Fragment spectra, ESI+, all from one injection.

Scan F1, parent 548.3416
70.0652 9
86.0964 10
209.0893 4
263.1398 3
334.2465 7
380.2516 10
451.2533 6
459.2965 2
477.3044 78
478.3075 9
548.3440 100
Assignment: Small ions: 86.0964 C5H12N+, 70.0652 C4H8N+. No formula scored well. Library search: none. Elutes at 3.4 min.

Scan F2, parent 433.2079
70.0652 45 C4H8N+
86.0964 79 C5H12N+
120.0807 7 C8H10N+
130.0652 10 C9H8N+
159.0917 25 C10H11N2+
170.0598 15 C11H8NO+
183.1127 14 C9H15N2O2+
183.1491 5 C10H19N2O+
188.0705 100 C11H10NO2+
189.0741 5
201.1234 18 C9H17N2O3+
205.0971 30 C11H13N2O2+
229.1182 7 C10H17N2O4+
247.1110 20 C18H15O+
274.1180 7 C14H16N3O3+
285.0866 7 C15H13N2O4+
302.1134 8 C15H16N3O4+
320.1234 16 C15H18N3O5+
Assignment: Tentatively CCC(C)C(N)C(=O)NC(CC(=O)O)C(=O)NC(Cc1c[nH]c2ccccc12)C(=O)O or a related isomer (C21H28N4O6, [M+H]+). Elutes at 3.5 min.
Chance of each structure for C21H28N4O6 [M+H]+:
CCC(C)C(N)C(=O)NC(CC(=O)O)C(=O)NC(Cc1c[nH]c2ccccc12)C(=O)O 0.61
something else 0.39

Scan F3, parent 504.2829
70.0652 100 C4H8N+
71.0685 11
72.0808 12 C4H10N+
86.0964 46 C5H12N+
101.0709 17 C4H9N2O+
116.0706 24 C5H10NO2+
136.0757 23 C8H10NO+
172.0716 9 C6H10N3O3+
187.1441 33 C9H19N2O2+
188.1477 9
229.1547 49 C11H21N2O3+
230.1293 12 C13H16N3O+
230.1581 15
231.1126 16 C13H15N2O2+
248.1390 23 C13H18N3O2+
258.1234 18 C14H16N3O2+
271.1399 8 C11H19N4O4+
276.1340 14 C14H18N3O3+
Assignment: C25H38N5O6+; most likely C25H37N5O6 as [M+H]+. No structure assigned. Elutes at 3.5 min.
Chance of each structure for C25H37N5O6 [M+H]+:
CC(C)CC(NC(=O)C(Cc1ccccc1)NC(=O)C(N)CCC(N)=O)C(=O)N1CCCC1C(=O)O (in silico) 0.06
CCC(C)C(NC(=O)C(Cc1ccccc1)NC(=O)C(N)CCC(N)=O)C(=O)N1CCCC1C(=O)O (in silico) 0.04
something else 0.90

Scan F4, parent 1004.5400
70.0652 21 C4H8N+
72.0808 27 C4H10N+
86.0964 20 C5H12N+
101.0709 20 C4H9N2O+
172.0716 31 C6H10N3O3+
187.1440 39 C9H19N2O2+
215.1388 27 C10H19N2O3+
228.1341 21 C10H18N3O3+
229.1545 100 C11H21N2O3+
243.1450 21 C10H19N4O3+
264.1341 18 C13H18N3O3+
271.1397 62 C11H19N4O4+
285.1554 29 C12H21N4O4+
292.1286 19 C14H18N3O4+
339.2022 16
368.1929 16
386.2030 24
467.2602 17
Assignment: Ion formula probably C46H74N11O14+. Elutes at 3.5 min.

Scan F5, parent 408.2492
86.0964 68 C5H12N+
120.0807 6 C8H10N+
136.0757 100 C8H10NO+
137.0794 3
245.1863 4
249.1597 58 C14H21N2O2+
250.1625 4
Assignment: Tentatively Tyr-Leu-Ile, CCC(C)C(NC(=O)C(CC(C)C)NC(=O)C(N)Cc1ccc(O)cc1)C(=O)O or a related isomer (C21H33N3O5, [M+H]+). Elutes at 3.5 min.
Chance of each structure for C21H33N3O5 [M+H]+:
Tyr-Leu-Leu, CC(C)CC(NC(=O)C(CC(C)C)NC(=O)C(N)Cc1ccc(O)cc1)C(=O)O 0.04
Tyr-Leu-Ile, CCC(C)C(NC(=O)C(CC(C)C)NC(=O)C(N)Cc1ccc(O)cc1)C(=O)O 0.04
Neurotensin 11-13, CCC(C)C(NC(=O)C(N)Cc1ccc(O)cc1)C(=O)NC(CC(C)C)C(=O)O 0.03
Leu-Tyr-Ile, CCC(C)C(NC(=O)C(Cc1ccc(O)cc1)NC(=O)C(N)CC(C)C)C(=O)O 0.03
something else 0.86

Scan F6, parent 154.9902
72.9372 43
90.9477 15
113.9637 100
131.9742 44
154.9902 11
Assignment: Likely inorganic or metal-containing ion. Elutes at 3.5 min.

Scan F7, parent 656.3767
70.0652 20 C4H8N+
86.0964 11 C5H12N+
130.0500 4
147.0764 30 C5H11N2O3+
159.0917 49 C10H11N2+
170.0600 6 C11H8NO+
199.1804 12 C11H23N2O+
227.1024 8 C10H15N2O4+
227.1751 6 C12H23N2O2+
244.1290 100 C10H18N3O4+
245.1322 4
413.1816 5 C21H25N4O5+
430.2083 5 C21H28N5O5+
Assignment: Tentatively CCC(C)C(N)C(=O)NC(CC(C)C)C(=O)NC(Cc1c[nH]c2ccccc12)C(=O)N1CCCC1C(=O)NC(CCC(N)=O)C(=O)O or a related isomer (C33H49N7O7, [M+H]+). Class: Polypeptides. Elutes at 3.5 min.
Chance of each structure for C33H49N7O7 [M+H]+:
CCC(C)C(N)C(=O)NC(CC(C)C)C(=O)NC(Cc1c[nH]c2ccccc12)C(=O)N1CCCC1C(=O)NC(CCC(N)=O)C(=O)O 0.20
CCC(C)C(N)C(=O)NC(C(=O)NC(Cc1c[nH]c2ccccc12)C(=O)N1CCCC1C(=O)NC(CCC(N)=O)C(=O)O)C(C)CC (in silico) 0.03
something else 0.77

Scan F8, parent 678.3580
70.0653 21 C4H8N+
72.0808 7 C4H10N+
86.0964 21 C5H12N+
120.0807 6 C8H10N+
159.0918 7 C10H11N2+
266.1110 13 C10H17N3NaO4+
407.2409 20
435.2361 11
452.1908 3
453.2464 21
504.2923 6
532.2894 7
550.2997 100
551.3047 8
633.3370 42 C32H46N6NaO6+ (CH3NO lost)
634.3451 6
661.3317 13 C33H46N6NaO7+ (NH3 lost)
678.3578 93 precursor
Assignment: Tentatively CCC(C)C(N)C(=O)NC(CC(C)C)C(=O)NC(Cc1c[nH]c2ccccc12)C(=O)N1CCCC1C(=O)NC(CCC(N)=O)C(=O)O or a related isomer (C33H49N7O7, [M+Na]+). Class: Polypeptides. Another ion of the same compound would help confirm this. Elutes at 3.5 min.

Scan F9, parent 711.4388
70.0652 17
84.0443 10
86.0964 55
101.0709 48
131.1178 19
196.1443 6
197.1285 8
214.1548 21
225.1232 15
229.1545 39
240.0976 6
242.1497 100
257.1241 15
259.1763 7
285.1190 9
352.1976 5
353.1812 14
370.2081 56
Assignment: Small ions: 131.1178 C6H15N2O+, 101.0709 C4H9N2O+, 86.0964 C5H12N+, 84.0443 C4H6NO+, 70.0652 C4H8N+. No formula scored well. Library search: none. Elutes at 3.5 min.

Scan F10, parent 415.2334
70.0652 100 C4H8N+
86.0964 33 C5H12N+
116.0707 3
141.1021 6 C7H13N2O+
159.0914 4 C10H11N2+
183.1491 24 C10H19N2O+
188.0707 11 C11H10NO2+
205.0970 17 C11H13N2O2+
211.1436 7 C11H19N2O2+
229.1553 3
302.1496 94 C16H20N3O3+
303.1521 7
Assignment: Tentatively CCC(C)C(N)C(=O)N1CCCC1C(=O)NC(Cc1c[nH]c2ccccc12)C(=O)O or a related isomer (C22H30N4O4, [M+H]+). Elutes at 3.5 min.
Chance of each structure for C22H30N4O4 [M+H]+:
CC(C)CC(N)C(=O)N1CCCC1C(=O)NC(Cc1c[nH]c2ccccc12)C(=O)O 0.17
CCC(C)C(N)C(=O)N1CCCC1C(=O)NC(Cc1c[nH]c2ccccc12)C(=O)O 0.06
something else 0.77

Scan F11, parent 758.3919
70.0652 26 C4H8N+
86.0964 57 C5H12N+
185.0919 10 C8H13N2O3+
201.1233 6 C9H17N2O3+
203.0661 6 C7H11N2O5+
213.0868 100 C9H13N2O4+
214.0904 3
229.1182 7 C10H17N2O4+
231.1702 13 C11H23N2O3+
280.1650 4 C14H22N3O3+
298.1395 11 C13H20N3O5+
298.1762 10 C14H24N3O4+
326.1707 32 C15H24N3O5+
443.2497 10
Assignment: C33H56N7O13+; most likely C33H55N7O13 as [M+H]+. No structure assigned. Elutes at 3.6 min.

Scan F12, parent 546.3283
70.0652 37 C4H8N+
72.0808 4
86.0964 24 C5H12N+
120.0808 13 C8H10N+
187.1077 100 C8H15N2O3+
219.1492 43 C13H19N2O+
247.1440 26 C14H19N2O2+
300.1919 3
Assignment: C28H44N5O6+; most likely C28H43N5O6 as [M+H]+. No structure assigned. Elutes at 3.6 min.

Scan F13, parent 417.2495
70.0652 28 C4H8N+
71.0685 6
72.0808 31 C4H10N+
86.0964 100 C5H12N+
132.0806 5 C9H10N+
141.1022 34 C7H13N2O+
159.0917 18 C10H11N2+
185.1648 68 C10H21N2O+
187.0867 6 C11H11N2O+
188.0705 48 C11H10NO2+
189.0735 4
205.0970 20 C11H13N2O2+
213.1598 7 C11H21N2O2+
272.1754 9 C16H22N3O+
287.1386 13 C16H19N2O3+
302.1500 6 C16H20N3O3+
303.1527 17
304.1594 7
Assignment: Tentatively CCC(C)C(N)C(=O)NC(C(=O)NC(Cc1c[nH]c2ccccc12)C(=O)O)C(C)C or a related isomer (C22H32N4O4, [M+H]+). Elutes at 3.6 min.
Chance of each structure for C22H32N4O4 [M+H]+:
CCC(C)C(N)C(=O)NC(C(=O)NC(Cc1c[nH]c2ccccc12)C(=O)O)C(C)C 0.15
CCC(C)C(NC(=O)C(N)C(C)C)C(=O)NC(Cc1c[nH]c2ccccc12)C(=O)O 0.08
CC(C)CC(N)C(=O)NC(C(=O)NC(Cc1c[nH]c2ccccc12)C(=O)O)C(C)C 0.08
something else 0.69

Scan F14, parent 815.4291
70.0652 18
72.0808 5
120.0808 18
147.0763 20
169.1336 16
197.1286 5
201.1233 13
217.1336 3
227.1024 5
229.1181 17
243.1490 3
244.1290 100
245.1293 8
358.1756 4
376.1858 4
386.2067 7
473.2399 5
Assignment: Small ions: 169.1336 C9H17N2O+, 147.0763 C5H11N2O3+, 120.0808 C8H10N+, 70.0652 C4H8N+. No formula scored well. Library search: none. Elutes at 3.6 min.

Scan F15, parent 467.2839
86.0964 12 C5H12N+
154.0836 3
223.1051 4 C9H16N2NaO3+
241.1155 17 C9H18N2NaO4+
308.1939 14 C14H27N3NaO3+
324.1891 9 C14H27N3NaO4+
336.1890 6 C15H27N3NaO4+
354.1995 100 C15H29N3NaO5+
355.2026 4
437.2728 6 C20H38N4NaO5+ (CH2O lost)
467.2835 79 precursor
Assignment: Ion formula probably C21H40N4NaO6+. Elutes at 3.6 min.

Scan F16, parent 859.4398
70.0652 89 C4H8N+
86.0964 53 C5H12N+
173.1285 98 C8H17N2O2+
185.0920 21 C8H13N2O3+
201.1231 100 C9H17N2O3+
203.0660 30 C7H11N2O5+
213.0867 85 C9H13N2O4+
241.1904 27 C13H25N2O2+
247.1289 16 C10H19N2O5+
269.1858 19 C14H25N2O3+
270.1457 8
298.1400 22 C13H20N3O5+
316.1498 39 C13H22N3O6+
344.1813 83 C15H26N3O6+
367.1605 21
384.2124 12 C18H30N3O6+
385.1713 56
403.1820 21
Assignment: C37H63N8O15+; most likely C37H62N8O15 as [M+H]+. No structure assigned. Elutes at 3.6 min.

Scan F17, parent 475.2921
70.0652 100 C4H8N+
72.0808 6 C4H10N+
86.0964 26 C5H12N+
120.0808 14 C8H10N+
185.1648 11 C10H21N2O+
213.1599 4
215.1390 14 C10H19N2O3+
219.1493 10 C13H19N2O+
229.1546 59 C11H21N2O3+
230.1581 3
263.1389 41 C14H19N2O3+
Assignment: C25H39N4O5+; most likely C25H38N4O5 as [M+H]+. No structure assigned. A better scan would help confirm this. Elutes at 3.6 min.
Chance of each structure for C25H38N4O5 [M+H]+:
CCC(C)C(NC(=O)C1CCCN1C(=O)C(Cc1ccccc1)NC(=O)C(N)C(C)C)C(=O)O (in silico) 0.11
CC(C)CC(NC(=O)C1CCCN1C(=O)C(Cc1ccccc1)NC(=O)C(N)C(C)C)C(=O)O (in silico) 0.04
something else 0.85

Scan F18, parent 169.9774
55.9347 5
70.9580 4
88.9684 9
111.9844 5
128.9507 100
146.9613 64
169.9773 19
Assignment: Likely inorganic or metal-containing ion. Elutes at 3.6 min.

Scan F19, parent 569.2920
70.0652 16 C4H8N+
85.0285 6 C4H5O2+
86.0964 49 C5H12N+
128.1070 100 C7H14NO+
129.1103 3
164.1071 6 C10H14NO+
174.1124 6 C8H16NO3+
210.1127 6 C11H16NO3+
212.1273 4
228.1350 4
229.1544 17 C11H21N2O3+
241.1909 5 C13H25N2O2+
245.1858 9 C12H25N2O3+
287.1964 25 C14H27N2O4+
323.1964 27 C17H27N2O4+
353.2078 3
Assignment: Ion formula probably C25H41N6O9+. This spectrum alone may not be enough to confirm it. Elutes at 3.7 min.

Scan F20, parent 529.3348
70.0653 34 C4H8N+
72.0808 6 C4H10N+
86.0964 100 C5H12N+
120.0809 7 C8H10N+
132.1022 13 C6H14NO2+
143.1182 5 C7H15N2O+
171.1127 14 C8H15N2O2+
185.1647 5 C10H21N2O+
189.1235 9 C8H17N2O3+
199.1808 3
213.1600 12 C11H21N2O2+
215.1392 4 C10H19N2O3+
228.1342 10 C10H18N3O3+
229.1548 15 C11H21N2O3+
239.1750 4 C13H23N2O2+
246.1443 9 C10H20N3O4+
247.1107 6
285.1542 4
Assignment: Ion formula probably C24H45N6O7+. This spectrum alone may not be enough to confirm it. Elutes at 3.7 min.

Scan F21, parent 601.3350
70.0653 100 C4H8N+
86.0965 21 C5H12N+
120.0808 41 C8H10N+
180.1134 10 C9H14N3O+
181.0973 8 C9H13N2O2+
187.1441 10 C9H19N2O2+
208.1080 60 C10H14N3O2+
209.0923 10 C10H13N2O3+
215.1385 11 C10H19N2O3+
217.1339 11 C13H17N2O+
226.1186 13 C10H16N3O3+
229.1546 98 C11H21N2O3+
245.1282 9 C14H17N2O2+
263.1390 10 C14H19N2O3+
355.1764 9 C19H23N4O3+
356.1597 18 C19H22N3O4+
373.1872 12 C19H25N4O4+
376.2230 8 C20H30N3O4+
Assignment: C30H45N6O7+; most likely C30H44N6O7 as [M+H]+. No structure assigned. A better scan would help confirm this. Elutes at 3.7 min.
Chance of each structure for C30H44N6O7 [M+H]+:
CC(C)CC(N)C(=O)NC(Cc1c[nH]c2ccccc12)C(=O)NC(C(=O)N1CCCC1C(=O)NC(CO)C(=O)O)C(C)C (in silico) 0.12
CCC(C)C(N)C(=O)NC(Cc1c[nH]c2ccccc12)C(=O)NC(C(=O)N1CCCC1C(=O)NC(CO)C(=O)O)C(C)C (in silico) 0.04
something else 0.84

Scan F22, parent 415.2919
70.0652 12 C4H8N+
86.0964 100 C5H12N+
143.1179 19 C7H15N2O+
159.0910 3
170.0600 6 C11H8NO+
171.1127 13 C8H15N2O2+
188.0684 3
229.1545 7 C11H21N2O3+
245.1859 8 C12H25N2O3+
302.1500 5
Assignment: Tentatively CC(C)CC(NC(=O)C(CC(C)C)NC(=O)C(NC(=O)C(C)N)C(C)C)C(=O)O or a related isomer (C20H38N4O5, [M+H]+). Elutes at 3.7 min.

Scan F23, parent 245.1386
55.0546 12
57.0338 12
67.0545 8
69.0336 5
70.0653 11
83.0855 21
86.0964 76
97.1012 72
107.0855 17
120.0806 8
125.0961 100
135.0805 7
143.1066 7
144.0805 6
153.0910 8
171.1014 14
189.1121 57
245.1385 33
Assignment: Losses from the precursor: C6H10O5 to 83.0855. Small ions: 171.1014 C9H15O3+, 153.0910 C9H13O2+, 144.0805 C10H10N+, 143.1066 C8H15O2+, 125.0961 C8H13O+, 120.0806 C8H10N+, 107.0855 C8H11+, 97.1012 C7H13+, 86.0964 C5H12N+, 83.0855 C6H11+, 70.0653 C4H8N+, 69.0336 C4H5O+, 67.0545 C5H7+, 57.0338 C3H5O+, 55.0546 C4H7+. No formula scored well. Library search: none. Elutes at 3.7 min.

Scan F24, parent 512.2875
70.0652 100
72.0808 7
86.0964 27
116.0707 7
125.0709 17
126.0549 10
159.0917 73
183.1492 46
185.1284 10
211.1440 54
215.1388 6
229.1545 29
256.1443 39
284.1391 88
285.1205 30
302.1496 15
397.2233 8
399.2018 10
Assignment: Small ions: 159.0917 C10H11N2+, 126.0549 C6H8NO2+, 125.0709 C6H9N2O+, 116.0707 C5H10NO2+, 86.0964 C5H12N+, 72.0808 C4H10N+, 70.0652 C4H8N+. Tentative formulas, best first: C27H38N5O5+ (94% of fragment height). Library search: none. Elutes at 3.7 min.

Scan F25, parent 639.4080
70.0652 80 C4H8N+
86.0964 42 C5H12N+
157.0974 10 C7H13N2O2+
183.1491 43 C10H19N2O+
185.0920 22 C8H13N2O3+
201.1227 9 C9H17N2O3+
211.1440 69 C11H19N2O2+
229.1546 100 C11H21N2O3+
263.1383 7 C14H19N2O3+
280.1653 19 C14H22N3O3+
298.1760 78 C14H24N3O4+
306.2174 15 C17H28N3O2+
316.1862 36 C14H26N3O5+
324.2284 9 C17H30N3O3+
383.2643 10
393.2480 8 C19H37O8+
411.2597 30 C20H35N4O5+
526.3245 8 C25H44N5O7+
Assignment: C31H55N6O8+; most likely C31H54N6O8 as [M+H]+. No structure assigned. Elutes at 3.7 min.

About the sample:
Organism listed for the study: Mammalia
Instrument: Q Exactive
Method: LC-MS/MS, Q Exactive, DDA
Extract: 50% methanol
Material: in vitro digested food
Study: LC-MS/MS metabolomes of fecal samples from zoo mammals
